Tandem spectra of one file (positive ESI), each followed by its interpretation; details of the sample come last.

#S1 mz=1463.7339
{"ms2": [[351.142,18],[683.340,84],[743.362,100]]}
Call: Tentative composition C76H112NaO26+. Some main peaks are unassigned, so the spectrum may be mixed. tR 3.7 min.

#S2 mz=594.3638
{"ms2": [[85.029,3],[95.086,3],[109.101,5,"C8H13+"],[111.080,36,"C7H11O+"],[123.081,7,"C8H11O+"],[133.101,5,"C10H13+"],[135.080,6,"C9H11O+"],[139.075,15,"C8H11O2+"],[165.091,18,"C10H13O2+"],[265.159,5,"C19H21O+"],[274.806,5],[283.169,6,"C19H23O2+"],[315.197,5,"C20H27O3+"],[323.202,6,"C22H27O2+"],[327.194,4],[341.211,5,"C22H29O3+"],[355.996,4],[369.207,27],[387.218,18,"C23H31O5+"],[424.433,4],[481.295,23,"C30H41O5+ loss of C2H11NO4"],[499.306,100,"C30H43O6+ loss of C2H9NO3"]]}
Call: Tentatively CC(=O)OC(C)(C)C=CC(=O)C(C)(O)C1C(O)CC2(C)C3C(O)C=C4C(CC(O)C(O)C4(C)C)C3(C)C(=O)CC12C or a related isomer (C32H48O9, [M+NH4]+). Likely class: Steroids and steroid derivatives. tR 3.7 min.
Chance of each structure for C32H48O9 [M+NH4]+: CC(=O)OC(C)(C)C=CC(=O)C(C)(O)C1C(O)CC2(C)C3C(O)C=C4C(CC(O)C(O)C4(C)C)C3(C)C(=O)CC12C, p=0.34; CC(=O)OC1C(C(C)(O)C(=O)C=CC(C)(C)O)C2(C)CC(=O)C3(C)C4CC(O)C(O)C(C)(C)C4=CCC3C2(C)C1O, p=0.05; CC(=O)OC(C)(C)C=CC(=O)C(C)(O)C1C(O)CC2(C)C3CC=C(C(C)C)C(CC(=O)CO)C3(CO)C(=O)CC12C, p=0.04; CC(=O)OC1C(O)C(C(C)(O)C(=O)C=CC(C)(C)O)C2(C)CC(=O)C3(C)C4CC(O)C(O)C(C)(C)C4=CCC3C12C, p=0.04; other, p=0.53

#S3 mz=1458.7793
{"ms2": [[80.976,3],[95.049,6,"C6H7O+"],[97.065,4,"C6H9O+"],[139.075,5,"C8H11O2+"],[147.812,4],[159.117,5,"C12H15+"],[161.096,8,"C11H13O+"],[166.923,3],[173.096,4],[189.128,14,"C13H17O+"],[307.208,3],[325.214,5],[403.259,4],[445.272,4],[463.284,30,"C30H39O4+"],[481.295,100,"C30H41O5+"],[499.307,54,"C30H43O6+"],[790.760,4],[1298.212,5],[1404.936,6]]}
Call: Tentatively Cucurbitacin B 2-O-beta-D-glucoside, CC(=O)OC(C)(C)C=CC(=O)C(C)(O)C1C(O)CC2(C)C3CC=C4C(CC(OC5OC(CO)C(O)C(O)C5O)C(=O)C4(C)C)C3(C)C(=O)CC12C or a related isomer (C38H56O13, [2M+NH4]+). Likely class: Steroids and steroid derivatives. Another ion of the same compound would help confirm this. tR 3.7 min.

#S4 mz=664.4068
{"ms2": [[107.086,10,"C8H11+"],[109.101,32,"C8H13+"],[133.102,5,"C10H13+"],[135.081,4,"C9H11O+"],[137.096,5,"C9H13O+"],[145.101,6,"C11H13+"],[147.117,14,"C11H15+"],[149.096,10,"C10H13O+"],[159.117,6,"C12H15+"],[161.133,11,"C12H17+"],[171.117,5,"C13H15+"],[175.112,9,"C12H15O+"],[189.128,27,"C13H17O+"],[259.169,5,"C17H23O2+"],[265.196,4,"C20H25+"],[267.174,4,"C19H23O+"],[289.195,4,"C22H25+"],[307.205,15,"C22H27O+"],[319.227,5,"C20H31O3+"],[325.216,31,"C22H29O2+"],[343.229,9],[367.226,16,"C24H31O3+"],[385.236,20],[407.294,19,"C28H39O2+"],[423.291,12,"C28H39O3+"],[425.307,21],[449.306,33],[467.316,100,"C30H43O4+ loss of C6H15NO6"]]}
Call: C36H58NO10+; most likely C36H54O10 as [M+NH4]+. No structure assigned. Likely class: Steroids and steroid derivatives. tR 4.1 min.
Chance of each structure for C36H54O10 [M+NH4]+: CC(C)=CC1CC(C)(O)C2C(CC3(C)C4CC=C5C(CC(OC6OC(CO)C(O)C(O)C6O)C(=O)C5(C)C)C4(C)C(=O)CC23C)O1 (in silico), p=0.12; other, p=0.88

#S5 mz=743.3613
{"ms2": [[351.142,31,"C16H24NaO7+"],[683.341,100,"C36H52NaO11+ loss of C2H4O2"],[743.362,55,"C38H56NaO13+ precursor"]]}
Call: [M+Na]+ of C38H56O13; probably Cucurbitacin B 2-O-beta-D-glucoside, CC(=O)OC(C)(C)C=CC(=O)C(C)(O)C1C(O)CC2(C)C3CC=C4C(CC(OC5OC(CO)C(O)C(O)C5O)C(=O)C4(C)C)C3(C)C(=O)CC12C or a near isomer. Likely class: Steroids and steroid derivatives. tR 3.7 min.
Chance of each structure for C38H56O13 [M+Na]+: Cucurbitacin B 2-O-beta-D-glucoside, CC(=O)OC(C)(C)C=CC(=O)C(C)(O)C1C(O)CC2(C)C3CC=C4C(CC(OC5OC(CO)C(O)C(O)C5O)C(=O)C4(C)C)C3(C)C(=O)CC12C, p=0.49; CC(=O)OC(C)(C)C=CC(=O)C(C)(O)C1C(OC2OC(CO)C(O)C(O)C2O)CC2(C)C3CC=C4C(CC(O)C(=O)C4(C)C)C3(C)C(=O)CC12C, p=0.05; CC(=O)OC(C)(C)C=CC(=O)C(C)(O)C1C(O)CC2(C)C3CC=C4C(CC5OC6OC(CO)C(O)C(O)C6OC5(O)C4(C)C)C3(C)C(=O)CC12C, p=0.05; other, p=0.41

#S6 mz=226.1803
{"ms2": [[79.054,5,"C6H7+ loss of C7H17NO2"],[81.070,24,"C6H9+ loss of C7H15NO2"],[83.086,21,"C6H11+ loss of C7H13NO2"],[84.960,26],[93.070,9,"C7H9+ loss of C6H15NO2"],[95.086,18,"C7H11+ loss of C6H13NO2"],[97.065,5,"C6H9O+ loss of C7H15NO"],[97.101,13,"C7H13+ loss of C6H11NO2"],[100.076,5,"C5H10NO+ loss of C8H14O"],[107.086,18,"C8H11+ loss of C5H13NO2"],[111.081,6,"C7H11O+ loss of C6H13NO"],[114.092,5,"C6H12NO+ loss of C7H12O"],[121.101,16,"C9H13+ loss of C4H11NO2"],[124.112,7,"C8H14N+ loss of C5H10O2"],[131.086,5,"C10H11+ loss of C3H13NO2"],[135.117,4,"C10H15+ loss of C3H9NO2"],[138.128,7,"C9H16N+ loss of C4H8O2"],[143.997,19],[162.008,35],[163.148,35,"C12H19+ loss of CH5NO2"],[173.133,9,"C13H17+ loss of 2 H2O + NH3"],[180.018,3],[180.175,71,"C12H22N+ loss of CH2O2"],[181.159,10,"C12H21O+ loss of CH3NO"],[190.159,6,"C13H20N+ loss of 2 H2O"],[198.185,10,"C12H24NO+ loss of CO"],[208.170,10,"C13H22NO+ loss of H2O"],[226.180,100,"C13H24NO2+ precursor"]]}
Call: Tentative composition C13H24NO2+. tR 3.7 min.

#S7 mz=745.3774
{"ms2": [[351.142,23,"C16H24NaO7+"],[685.355,100,"C36H54NaO11+ loss of C2H4O2"],[745.378,52,"C38H58NaO13+ precursor"]]}
Call: C38H58NaO13+; most likely C38H58O13 as [M+Na]+. No structure assigned. tR 3.7 min.
Chance of each structure for C38H58O13 [M+Na]+: Arvenin II, CC(=O)OC(C)(C)CCC(=O)C(C)(O)C1C(O)CC2(C)C3CC=C4C(CC(OC5OC(CO)C(O)C(O)C5O)C(=O)C4(C)C)C3(C)C(=O)CC12C, p=0.16; other, p=0.84

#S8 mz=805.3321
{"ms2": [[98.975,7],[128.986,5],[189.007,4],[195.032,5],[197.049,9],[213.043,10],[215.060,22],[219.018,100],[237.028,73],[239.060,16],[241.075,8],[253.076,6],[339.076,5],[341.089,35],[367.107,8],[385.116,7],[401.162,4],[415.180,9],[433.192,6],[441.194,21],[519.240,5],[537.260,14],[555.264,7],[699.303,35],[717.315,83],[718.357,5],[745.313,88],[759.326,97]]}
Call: Losses from the precursor: CH2O2 to 759.326, C2H4O2 to 745.313. tR 3.7 min.

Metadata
Sample origin: Cucumis melo
Instrument: q-exactive
This injection: material: stem; treatment: seed bacterization with Bacillus subtilis 3610; time: 45 days plant
Title: Bacterized plants 2 - control and 3610
